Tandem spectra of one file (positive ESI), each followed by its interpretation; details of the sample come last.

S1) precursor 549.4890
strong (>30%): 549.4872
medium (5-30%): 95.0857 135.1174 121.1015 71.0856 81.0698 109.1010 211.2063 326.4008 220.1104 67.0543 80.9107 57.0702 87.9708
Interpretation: Best ion formula, uncertain: C35H65O4+.

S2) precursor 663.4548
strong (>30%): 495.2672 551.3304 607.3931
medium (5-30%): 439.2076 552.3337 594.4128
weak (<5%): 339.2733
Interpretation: Precursor loses C4H8 to 607.3931. Likely Tris(2,4-di-tert-butylphenyl)phosphate, CC(C)(C)c1ccc(OP(=O)(Oc2ccc(C(C)(C)C)cc2C(C)(C)C)Oc2ccc(C(C)(C)C)cc2C(C)(C)C)c(C(C)(C)C)c1 (C42H63O4P, [M+H]+).
Possible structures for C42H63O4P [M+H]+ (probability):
Tris(2,4-di-tert-butylphenyl)phosphate, CC(C)(C)c1ccc(OP(=O)(Oc2ccc(C(C)(C)C)cc2C(C)(C)C)Oc2ccc(C(C)(C)C)cc2C(C)(C)C)c(C(C)(C)C)c1, p=80%
tris(3,5-ditert-butylphenyl) phosphate, CC(C)(C)c1cc(OP(=O)(Oc2cc(C(C)(C)C)cc(C(C)(C)C)c2)Oc2cc(C(C)(C)C)cc(C(C)(C)C)c2)cc(C(C)(C)C)c1, p=4%
other, p=16%

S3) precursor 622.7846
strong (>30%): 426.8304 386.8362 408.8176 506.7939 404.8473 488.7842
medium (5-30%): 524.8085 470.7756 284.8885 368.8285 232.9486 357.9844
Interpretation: Likely inorganic or metal-containing ion.

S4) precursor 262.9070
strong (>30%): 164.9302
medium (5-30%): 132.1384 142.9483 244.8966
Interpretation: Likely inorganic or metal-containing ion.

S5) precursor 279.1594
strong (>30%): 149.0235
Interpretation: [M+H]+ of C16H22O4; best candidate, uncertain: MEHP, CCCCC(CC)COC(=O)c1ccccc1C(=O)O. Class: Benzene and substituted derivatives.
Possible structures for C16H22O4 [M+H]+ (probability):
MEHP, CCCCC(CC)COC(=O)c1ccccc1C(=O)O, p=65%
Octyl hydrogen phthalate, CCCCCCCCOC(=O)c1ccccc1C(=O)O, p=4%
other, p=31%

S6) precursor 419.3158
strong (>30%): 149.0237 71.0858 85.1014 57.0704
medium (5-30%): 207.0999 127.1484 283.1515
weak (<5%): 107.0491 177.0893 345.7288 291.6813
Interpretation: Small ions: 127.1484 C9H19+, 85.1014 C6H13+, 71.0858 C5H11+, 57.0704 C4H9+. Tentative formulas, best first: C26H43O4+ 0.90. Top candidate: [M+H]+ of C26H42O4. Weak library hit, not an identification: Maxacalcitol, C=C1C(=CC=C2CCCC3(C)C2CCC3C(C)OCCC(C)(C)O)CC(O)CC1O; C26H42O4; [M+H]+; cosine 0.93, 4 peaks.

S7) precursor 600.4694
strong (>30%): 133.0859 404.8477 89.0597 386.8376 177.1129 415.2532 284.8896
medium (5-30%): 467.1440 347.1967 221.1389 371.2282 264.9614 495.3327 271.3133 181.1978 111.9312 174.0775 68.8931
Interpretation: Likely Polidocanol, CCCCCCCCCCCCOCCOCCOCCOCCOCCOCCOCCOCCOCCO or a close isomer (C30H62O10, [M+NH4]+). Class: Organooxygen compounds.
Possible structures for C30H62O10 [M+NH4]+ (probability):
Polidocanol, CCCCCCCCCCCCOCCOCCOCCOCCOCCOCCOCCOCCOCCO, p=87%
other, p=13%

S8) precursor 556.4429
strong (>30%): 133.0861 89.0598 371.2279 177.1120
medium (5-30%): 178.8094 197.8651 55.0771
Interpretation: Likely Octaethylene glycol monododecyl ether, CCCCCCCCCCCCOCCOCCOCCOCCOCCOCCOCCOCCO or a close isomer (C28H58O9, [M+NH4]+). Class: Organooxygen compounds.
Possible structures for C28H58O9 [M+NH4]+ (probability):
Octaethylene glycol monododecyl ether, CCCCCCCCCCCCOCCOCCOCCOCCOCCOCCOCCOCCO, p=75%
other, p=25%

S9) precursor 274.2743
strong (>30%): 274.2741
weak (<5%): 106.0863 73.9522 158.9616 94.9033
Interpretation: The ion is C16H36NO2+.

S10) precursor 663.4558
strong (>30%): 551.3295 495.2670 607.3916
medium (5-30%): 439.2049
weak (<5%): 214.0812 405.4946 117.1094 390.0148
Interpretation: Precursor loses C4H8 to 607.3916. Likely Tris(2,4-di-tert-butylphenyl)phosphate, CC(C)(C)c1ccc(OP(=O)(Oc2ccc(C(C)(C)C)cc2C(C)(C)C)Oc2ccc(C(C)(C)C)cc2C(C)(C)C)c(C(C)(C)C)c1 (C42H63O4P, [M+H]+). Class: Organic phosphoric acids and derivatives.
Possible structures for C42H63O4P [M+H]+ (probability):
Tris(2,4-di-tert-butylphenyl)phosphate, CC(C)(C)c1ccc(OP(=O)(Oc2ccc(C(C)(C)C)cc2C(C)(C)C)Oc2ccc(C(C)(C)C)cc2C(C)(C)C)c(C(C)(C)C)c1, p=80%
tris(3,5-ditert-butylphenyl) phosphate, CC(C)(C)c1cc(OP(=O)(Oc2cc(C(C)(C)C)cc(C(C)(C)C)c2)Oc2cc(C(C)(C)C)cc(C(C)(C)C)c2)cc(C(C)(C)C)c1, p=4%
other, p=16%

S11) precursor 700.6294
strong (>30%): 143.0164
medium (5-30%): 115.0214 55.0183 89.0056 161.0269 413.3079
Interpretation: Best ion formula, uncertain: C42H86NO4S+.
Possible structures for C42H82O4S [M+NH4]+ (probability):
CC(C)CCCCCCCCCCCCCCCOC(=O)CCSCCC(=O)OCCCCCCCCCCCCCCCC(C)C, p=20%
octadecyl 3-(3-octadecoxy-3-oxopropyl)sulfanylpropanoate, CCCCCCCCCCCCCCCCCCOC(=O)CCSCCC(=O)OCCCCCCCCCCCCCCCCCC, p=11%
CCCCCCCCC(CCCCCCCC)COC(=O)CCSCCC(=O)OCC(CCCCCCCC)CCCCCCCC, p=7%
other, p=62%

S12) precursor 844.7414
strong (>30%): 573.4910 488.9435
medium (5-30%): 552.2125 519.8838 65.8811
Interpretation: Best ion formula, uncertain: C53H98NO6+.

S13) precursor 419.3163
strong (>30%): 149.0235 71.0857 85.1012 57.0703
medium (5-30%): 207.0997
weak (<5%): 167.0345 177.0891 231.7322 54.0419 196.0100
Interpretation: Small ions: 85.1012 C6H13+, 71.0857 C5H11+, 57.0703 C4H9+. Tentative formulas, best first: C26H43O4+ 0.90. Top candidate: [M+H]+ of C26H42O4. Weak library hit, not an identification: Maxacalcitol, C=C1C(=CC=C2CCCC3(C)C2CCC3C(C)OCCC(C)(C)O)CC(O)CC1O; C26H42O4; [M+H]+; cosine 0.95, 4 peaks.

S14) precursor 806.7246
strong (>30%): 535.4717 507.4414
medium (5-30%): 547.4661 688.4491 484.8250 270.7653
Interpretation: Best ion formula, uncertain: C50H96NO6+.

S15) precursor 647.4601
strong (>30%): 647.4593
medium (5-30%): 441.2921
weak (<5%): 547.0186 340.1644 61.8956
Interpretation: [M+H]+ of C42H63O3P; best candidate, uncertain: Irgafos 168, CC(C)(C)c1ccc(OP(Oc2ccc(C(C)(C)C)cc2C(C)(C)C)Oc2ccc(C(C)(C)C)cc2C(C)(C)C)c(C(C)(C)C)c1.
Possible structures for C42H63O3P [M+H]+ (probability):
Irgafos 168, CC(C)(C)c1ccc(OP(Oc2ccc(C(C)(C)C)cc2C(C)(C)C)Oc2ccc(C(C)(C)C)cc2C(C)(C)C)c(C(C)(C)C)c1, p=67%
tris(2,4-dibutylphenyl) phosphite, CCCCc1ccc(OP(Oc2ccc(CCCC)cc2CCCC)Oc2ccc(CCCC)cc2CCCC)c(CCCC)c1, p=3%
other, p=30%

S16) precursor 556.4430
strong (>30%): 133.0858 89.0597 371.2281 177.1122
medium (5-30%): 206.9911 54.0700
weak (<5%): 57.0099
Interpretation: Likely Octaethylene glycol monododecyl ether, CCCCCCCCCCCCOCCOCCOCCOCCOCCOCCOCCOCCO or a close isomer (C28H58O9, [M+NH4]+). Class: Organooxygen compounds.
Possible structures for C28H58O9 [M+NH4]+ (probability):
Octaethylene glycol monododecyl ether, CCCCCCCCCCCCOCCOCCOCCOCCOCCOCCOCCOCCO, p=75%
other, p=25%

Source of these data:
Source: Homo sapiens
Instrument: Thermo Q Exactive Orbitrap
Genotype: THEM6 knockout 2 (CRISPR)
Material: prostate cancer cells
Extract: butanol-methanol 1:1
Strain: 22Rv1
Sample: chromatography: Reversed phase; Acquity CSH C18 (100 x 2.1mm, 1.7um); condition: 22rv1_T6_KO2
Project: THEM6-mediated lipid remodelling sustains stress resistance in cancer (Part 2)
